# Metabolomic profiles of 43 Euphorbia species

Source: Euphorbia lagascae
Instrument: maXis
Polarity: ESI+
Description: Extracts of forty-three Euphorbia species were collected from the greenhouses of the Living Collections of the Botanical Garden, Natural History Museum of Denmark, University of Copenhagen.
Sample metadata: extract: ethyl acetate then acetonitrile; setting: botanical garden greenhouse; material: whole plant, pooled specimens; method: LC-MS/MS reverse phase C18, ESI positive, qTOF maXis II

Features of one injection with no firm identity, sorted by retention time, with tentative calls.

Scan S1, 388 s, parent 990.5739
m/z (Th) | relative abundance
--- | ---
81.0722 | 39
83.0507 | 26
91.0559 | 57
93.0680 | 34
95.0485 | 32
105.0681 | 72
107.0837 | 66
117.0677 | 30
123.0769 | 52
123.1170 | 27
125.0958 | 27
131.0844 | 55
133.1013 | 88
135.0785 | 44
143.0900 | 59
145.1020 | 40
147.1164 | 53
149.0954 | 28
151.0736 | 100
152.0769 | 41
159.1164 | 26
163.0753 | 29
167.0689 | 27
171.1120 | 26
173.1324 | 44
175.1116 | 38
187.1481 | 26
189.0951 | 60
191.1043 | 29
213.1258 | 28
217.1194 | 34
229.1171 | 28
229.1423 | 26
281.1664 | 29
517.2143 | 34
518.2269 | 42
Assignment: Tentative composition C53H84NO16+.

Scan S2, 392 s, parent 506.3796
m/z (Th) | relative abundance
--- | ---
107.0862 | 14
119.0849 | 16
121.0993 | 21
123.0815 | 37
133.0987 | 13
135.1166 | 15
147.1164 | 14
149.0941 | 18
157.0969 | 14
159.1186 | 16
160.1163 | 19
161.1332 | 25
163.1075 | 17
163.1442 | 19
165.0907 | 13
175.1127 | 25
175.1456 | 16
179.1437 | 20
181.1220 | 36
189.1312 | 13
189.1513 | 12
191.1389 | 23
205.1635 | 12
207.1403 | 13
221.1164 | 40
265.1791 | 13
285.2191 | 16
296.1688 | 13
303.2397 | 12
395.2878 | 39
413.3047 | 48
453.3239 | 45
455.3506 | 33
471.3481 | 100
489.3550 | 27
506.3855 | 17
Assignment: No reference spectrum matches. No confident formula. By mass alone: 119.0849 C9H11+.

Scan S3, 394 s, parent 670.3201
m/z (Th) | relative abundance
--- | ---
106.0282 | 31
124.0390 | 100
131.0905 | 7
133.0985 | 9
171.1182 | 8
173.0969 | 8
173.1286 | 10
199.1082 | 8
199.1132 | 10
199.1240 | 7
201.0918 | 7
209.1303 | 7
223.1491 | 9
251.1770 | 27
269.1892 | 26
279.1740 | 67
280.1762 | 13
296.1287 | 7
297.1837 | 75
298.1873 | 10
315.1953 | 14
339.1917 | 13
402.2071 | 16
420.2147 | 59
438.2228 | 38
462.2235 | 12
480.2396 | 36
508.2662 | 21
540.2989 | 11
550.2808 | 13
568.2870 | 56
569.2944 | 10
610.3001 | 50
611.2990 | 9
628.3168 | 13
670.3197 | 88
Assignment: Tentatively C=C1CC(OC(C)=O)C(OC(=O)c2cccnc2)C(C)(C)C=CC(C)C(=O)C2(OC(C)=O)CC(C)C(OC(=O)C(C)C)C2C1OC(C)=O or a related isomer (C36H47NO11, [M+H]+). (p = 0.50).
Fragment ions: m/z 670.3197 C36H48NO11+ precursor; m/z 628.3168 C35H48O10+•; m/z 568.2870 C32H42NO8+; m/z 508.2662 C30H38NO6+; m/z 480.2396 C21H38NO11+; m/z 462.2235 C28H32NO5+; m/z 438.2228 C26H32NO5+; m/z 420.2147 C26H30NO4+; m/z 339.1917 C22H27O3+; m/z 315.1953 C23H25N+•; m/z 297.1837 C20H25O2+; m/z 269.1892 C19H25O+; m/z 251.1770 C19H23+; m/z 209.1303 C16H17+; m/z 124.0390 C6H6NO2+; m/z 106.0282 C6H4NO+
Possible structures for C36H47NO11 [M+H]+ (probability): C=C1CC(OC(C)=O)C(OC(=O)c2cccnc2)C(C)(C)C=CC(C)C(=O)C2(OC(C)=O)CC(C)C(OC(=O)C(C)C)C2C1OC(C)=O (24%); Esulatin M, (rel)-, C=C1C(OC(=O)C(C)C)CC(OC(=O)c2cccnc2)C(C)(C)C=CC(C)C(=O)C2(OC(C)=O)CC(C)C(OC(C)=O)C2C1OC(C)=O (9%); not listed (67%)

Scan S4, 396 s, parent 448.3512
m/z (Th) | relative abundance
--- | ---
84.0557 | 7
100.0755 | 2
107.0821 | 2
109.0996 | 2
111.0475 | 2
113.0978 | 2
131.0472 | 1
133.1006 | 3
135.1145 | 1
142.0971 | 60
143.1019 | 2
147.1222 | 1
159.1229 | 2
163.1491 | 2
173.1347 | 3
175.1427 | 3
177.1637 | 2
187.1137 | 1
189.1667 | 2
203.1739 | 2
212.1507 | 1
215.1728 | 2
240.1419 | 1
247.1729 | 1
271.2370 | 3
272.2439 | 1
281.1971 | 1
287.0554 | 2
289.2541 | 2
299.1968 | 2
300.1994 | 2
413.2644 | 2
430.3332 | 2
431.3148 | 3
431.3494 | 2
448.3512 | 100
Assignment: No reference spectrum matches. Formula candidates: C26H46N3O3+ 0.45.

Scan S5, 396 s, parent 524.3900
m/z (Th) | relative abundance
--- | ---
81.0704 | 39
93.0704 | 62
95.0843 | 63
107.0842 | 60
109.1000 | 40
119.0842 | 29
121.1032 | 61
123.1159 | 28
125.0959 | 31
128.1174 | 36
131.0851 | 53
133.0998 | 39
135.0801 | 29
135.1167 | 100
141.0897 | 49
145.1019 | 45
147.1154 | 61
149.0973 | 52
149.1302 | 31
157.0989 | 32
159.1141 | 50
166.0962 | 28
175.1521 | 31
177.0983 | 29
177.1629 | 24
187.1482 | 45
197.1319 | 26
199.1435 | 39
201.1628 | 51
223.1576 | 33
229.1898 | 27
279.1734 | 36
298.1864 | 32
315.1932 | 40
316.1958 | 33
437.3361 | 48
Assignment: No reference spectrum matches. No confident formula. By mass alone: 135.0801 C9H11O+, 131.0851 C10H11+, 125.0959 C8H13O+, 123.1159 C9H15+, 119.0842 C9H11+, 109.1000 C8H13+, 107.0842 C8H11+, 95.0843 C7H11+.

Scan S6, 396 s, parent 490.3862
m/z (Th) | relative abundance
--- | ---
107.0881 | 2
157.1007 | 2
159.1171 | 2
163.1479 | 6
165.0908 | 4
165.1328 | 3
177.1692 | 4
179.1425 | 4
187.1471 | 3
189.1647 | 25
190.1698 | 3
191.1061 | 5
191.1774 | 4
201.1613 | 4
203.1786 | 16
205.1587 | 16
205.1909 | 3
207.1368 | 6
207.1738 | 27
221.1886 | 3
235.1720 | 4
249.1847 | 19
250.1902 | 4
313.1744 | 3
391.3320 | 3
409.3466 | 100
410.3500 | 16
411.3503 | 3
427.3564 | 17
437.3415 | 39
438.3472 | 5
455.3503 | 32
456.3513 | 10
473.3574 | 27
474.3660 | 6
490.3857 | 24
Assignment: Composition C30H52NO4+; not identified further. A better scan would help confirm this.

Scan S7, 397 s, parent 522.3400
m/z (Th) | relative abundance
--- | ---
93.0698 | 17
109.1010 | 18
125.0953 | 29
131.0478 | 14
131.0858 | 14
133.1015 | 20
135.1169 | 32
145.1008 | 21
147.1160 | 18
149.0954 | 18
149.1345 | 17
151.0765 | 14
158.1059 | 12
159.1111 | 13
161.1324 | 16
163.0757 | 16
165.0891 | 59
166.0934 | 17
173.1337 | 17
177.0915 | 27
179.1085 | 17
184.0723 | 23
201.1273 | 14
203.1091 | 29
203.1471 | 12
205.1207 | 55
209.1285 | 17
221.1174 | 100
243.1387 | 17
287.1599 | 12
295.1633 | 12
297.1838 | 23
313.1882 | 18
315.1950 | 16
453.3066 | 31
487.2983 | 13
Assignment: Tentative composition C29H48NO7+.

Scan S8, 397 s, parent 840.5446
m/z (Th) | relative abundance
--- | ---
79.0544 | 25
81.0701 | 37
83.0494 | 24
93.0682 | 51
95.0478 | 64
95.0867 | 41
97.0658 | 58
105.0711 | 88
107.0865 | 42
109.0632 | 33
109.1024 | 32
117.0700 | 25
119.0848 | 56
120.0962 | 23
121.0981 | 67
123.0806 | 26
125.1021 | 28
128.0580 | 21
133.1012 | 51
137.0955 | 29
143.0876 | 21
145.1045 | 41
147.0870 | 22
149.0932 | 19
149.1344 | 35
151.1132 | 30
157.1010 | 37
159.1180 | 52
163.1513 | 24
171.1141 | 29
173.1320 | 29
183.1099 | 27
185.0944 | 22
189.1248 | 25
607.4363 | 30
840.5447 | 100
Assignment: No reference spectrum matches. No confident formula. By mass alone: 173.1320 C13H17+, 137.0955 C9H13O+, 119.0848 C9H11+, 83.0494 C5H7O+, 81.0701 C6H9+, 79.0544 C6H7+.

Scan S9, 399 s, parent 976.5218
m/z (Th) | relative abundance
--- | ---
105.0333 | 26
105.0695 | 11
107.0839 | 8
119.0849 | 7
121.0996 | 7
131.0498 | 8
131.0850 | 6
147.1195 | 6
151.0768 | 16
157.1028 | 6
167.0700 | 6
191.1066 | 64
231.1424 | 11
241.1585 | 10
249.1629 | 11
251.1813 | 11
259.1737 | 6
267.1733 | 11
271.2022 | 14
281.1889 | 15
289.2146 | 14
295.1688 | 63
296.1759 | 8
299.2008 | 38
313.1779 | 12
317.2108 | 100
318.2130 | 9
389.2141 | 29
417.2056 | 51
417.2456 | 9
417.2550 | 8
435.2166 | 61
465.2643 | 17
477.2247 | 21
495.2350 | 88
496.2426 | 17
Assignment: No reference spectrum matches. No confident formula. By mass alone: 131.0850 C10H11+, 119.0849 C9H11+, 107.0839 C8H11+, 105.0695 C8H9+.

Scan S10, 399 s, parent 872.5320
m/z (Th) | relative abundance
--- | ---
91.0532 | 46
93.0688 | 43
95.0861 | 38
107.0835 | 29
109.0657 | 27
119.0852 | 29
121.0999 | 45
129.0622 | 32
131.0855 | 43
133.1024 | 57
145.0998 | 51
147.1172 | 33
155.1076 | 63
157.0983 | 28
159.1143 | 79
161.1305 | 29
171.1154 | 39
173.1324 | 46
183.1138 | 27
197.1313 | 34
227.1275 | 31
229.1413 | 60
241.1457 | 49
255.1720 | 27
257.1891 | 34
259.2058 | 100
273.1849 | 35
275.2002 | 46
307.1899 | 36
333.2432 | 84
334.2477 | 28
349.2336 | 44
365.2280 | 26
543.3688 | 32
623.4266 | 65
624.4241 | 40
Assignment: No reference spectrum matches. No confident formula. By mass alone: 171.1154 C13H15+, 145.0998 C11H13+, 119.0852 C9H11+, 93.0688 C7H9+, 91.0532 C7H7+. Possible markers: 91.0532 (benzyl or tropylium).

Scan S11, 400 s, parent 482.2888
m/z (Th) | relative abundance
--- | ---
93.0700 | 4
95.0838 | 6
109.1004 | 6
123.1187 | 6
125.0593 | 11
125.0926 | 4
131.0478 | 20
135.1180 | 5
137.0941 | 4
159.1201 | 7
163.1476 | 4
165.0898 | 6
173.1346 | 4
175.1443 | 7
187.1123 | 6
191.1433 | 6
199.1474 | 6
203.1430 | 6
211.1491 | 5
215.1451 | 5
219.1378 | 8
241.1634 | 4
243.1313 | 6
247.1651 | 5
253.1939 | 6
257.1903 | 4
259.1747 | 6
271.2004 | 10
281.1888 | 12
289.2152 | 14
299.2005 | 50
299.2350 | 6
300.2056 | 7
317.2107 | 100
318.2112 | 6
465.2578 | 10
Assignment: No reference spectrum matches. No confident formula. By mass alone: 125.0593 C7H9O2+, 109.1004 C8H13+.

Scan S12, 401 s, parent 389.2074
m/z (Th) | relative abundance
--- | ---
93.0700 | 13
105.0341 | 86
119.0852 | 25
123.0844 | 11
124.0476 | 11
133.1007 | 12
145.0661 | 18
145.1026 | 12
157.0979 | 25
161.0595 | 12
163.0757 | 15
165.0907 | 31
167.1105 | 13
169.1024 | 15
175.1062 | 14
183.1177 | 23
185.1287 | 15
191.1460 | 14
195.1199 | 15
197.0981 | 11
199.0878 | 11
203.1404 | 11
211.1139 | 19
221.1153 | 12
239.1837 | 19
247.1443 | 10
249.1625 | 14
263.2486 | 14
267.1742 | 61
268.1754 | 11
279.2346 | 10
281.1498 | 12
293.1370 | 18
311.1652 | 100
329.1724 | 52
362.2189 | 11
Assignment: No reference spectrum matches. No confident formula. By mass alone: 119.0852 C9H11+, 93.0700 C7H9+.

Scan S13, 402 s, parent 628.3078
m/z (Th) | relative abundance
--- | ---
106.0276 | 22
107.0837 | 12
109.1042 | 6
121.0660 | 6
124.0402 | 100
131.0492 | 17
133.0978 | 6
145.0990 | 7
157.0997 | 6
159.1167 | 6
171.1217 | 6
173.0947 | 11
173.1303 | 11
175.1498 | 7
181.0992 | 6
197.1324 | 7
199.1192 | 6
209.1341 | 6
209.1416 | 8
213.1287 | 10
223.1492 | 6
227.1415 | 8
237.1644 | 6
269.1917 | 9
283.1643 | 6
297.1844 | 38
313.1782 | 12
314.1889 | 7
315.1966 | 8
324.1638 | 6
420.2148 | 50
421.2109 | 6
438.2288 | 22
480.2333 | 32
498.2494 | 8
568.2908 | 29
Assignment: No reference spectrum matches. No confident formula. By mass alone: 173.1303 C13H17+, 157.0997 C12H13+.

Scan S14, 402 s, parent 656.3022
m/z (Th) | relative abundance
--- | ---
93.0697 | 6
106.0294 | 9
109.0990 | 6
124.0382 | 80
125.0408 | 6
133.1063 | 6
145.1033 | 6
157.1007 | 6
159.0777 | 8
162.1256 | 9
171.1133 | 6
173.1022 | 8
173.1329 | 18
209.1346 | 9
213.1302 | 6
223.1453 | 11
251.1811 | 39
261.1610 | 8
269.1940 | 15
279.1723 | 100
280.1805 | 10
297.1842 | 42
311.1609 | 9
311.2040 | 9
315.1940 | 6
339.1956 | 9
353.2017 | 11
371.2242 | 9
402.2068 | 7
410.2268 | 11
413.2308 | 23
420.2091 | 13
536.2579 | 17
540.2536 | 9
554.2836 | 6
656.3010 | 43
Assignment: C35H46NO11+; most likely C35H45NO11 as [M+H]+. No structure assigned. (p = 0.82).
Fragment ions: m/z 656.3010 C35H46NO11+ precursor; m/z 540.2536 C30H38NO8+; m/z 420.2091 C23H32O7+•; m/z 413.2308 C25H33O5+; m/z 410.2268 C22H34O7+•; m/z 371.2242 C16H35O9+; m/z 315.1940 C20H27O3+; m/z 311.2040 C14H31O7+; m/z 311.1609 C20H23O3+; m/z 297.1842 C20H25O2+; m/z 279.1723 C20H23O+; m/z 261.1610 C20H21+; m/z 223.1453 C17H19+; m/z 162.1256 C11H16N+; m/z 157.1007 C12H13+; m/z 124.0382 C6H6NO2+; m/z 93.0697 C7H9+

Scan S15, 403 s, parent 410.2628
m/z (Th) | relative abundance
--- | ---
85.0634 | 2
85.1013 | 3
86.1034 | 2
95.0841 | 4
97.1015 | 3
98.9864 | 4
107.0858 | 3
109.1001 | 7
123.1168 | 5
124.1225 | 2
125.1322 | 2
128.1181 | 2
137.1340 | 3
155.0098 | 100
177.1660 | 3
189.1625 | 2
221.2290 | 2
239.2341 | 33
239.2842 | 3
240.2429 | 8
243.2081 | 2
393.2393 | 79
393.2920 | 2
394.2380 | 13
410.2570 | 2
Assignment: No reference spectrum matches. No confident formula. By mass alone: 123.1168 C9H15+, 109.1001 C8H13+.

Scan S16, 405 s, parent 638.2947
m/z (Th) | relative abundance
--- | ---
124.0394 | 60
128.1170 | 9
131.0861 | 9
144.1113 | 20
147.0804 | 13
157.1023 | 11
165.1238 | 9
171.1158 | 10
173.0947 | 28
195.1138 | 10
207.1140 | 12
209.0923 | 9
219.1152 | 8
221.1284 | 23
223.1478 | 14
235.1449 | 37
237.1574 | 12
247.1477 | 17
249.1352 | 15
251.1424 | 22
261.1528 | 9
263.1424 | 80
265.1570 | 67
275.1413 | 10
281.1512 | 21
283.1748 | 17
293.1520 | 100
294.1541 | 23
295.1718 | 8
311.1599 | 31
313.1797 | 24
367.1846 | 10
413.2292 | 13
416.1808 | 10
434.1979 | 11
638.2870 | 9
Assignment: C35H44NO10+; most likely C35H43NO10 as [M+H]+. No structure assigned. (p = 0.74).
Fragment ions: m/z 638.2870 C35H44NO10+ precursor; m/z 434.1979 C19H32NO10+; m/z 416.1808 C26H26NO4+; m/z 413.2292 C25H33O5+; m/z 313.1797 C23H23N+•; m/z 295.1718 C13H27O7+; m/z 293.1520 C20H21O2+; m/z 283.1748 C15H25NO4+•; m/z 281.1512 C19H21O2+; m/z 275.1413 C20H19O+; m/z 265.1570 C19H21O+; m/z 263.1424 C19H19O+; m/z 251.1424 C18H19O+; m/z 249.1352 C14H19NO3+•; m/z 219.1152 C17H15+; m/z 173.0947 C12H13O+; m/z 171.1158 C13H15+
Possible structures for C35H43NO10 [M+H]+ (probability): C=C(C)C1C=CC(OC(=O)c2cccnc2)C23COC(C)(C(=O)C4(OC(C)=O)CC(C)C(OC(=O)CC)C4C2OC(=O)CCC)C13 (10%); C=C(C)C1C=CC(OC(=O)c2ccccn2)C23COC(C)(C(=O)C4(OC(C)=O)CC(C)C(OC(=O)CC)C4C2OC(=O)CCC)C13 (5%); C=C(C)C1C=CC(OC(=O)c2cccnc2)C23COC(C)(C(=O)C4(OC(C)=O)CC(C)C(OC(=O)CCC)C4C2OC(=O)CC)C13 (5%); C=C(C)C1C=CC(OC(=O)c2ccccn2)C23COC(C)(C(=O)C4(OC(C)=O)CC(C)C(OC(=O)CCC)C4C2OC(=O)CC)C13 (4%); not listed (76%)
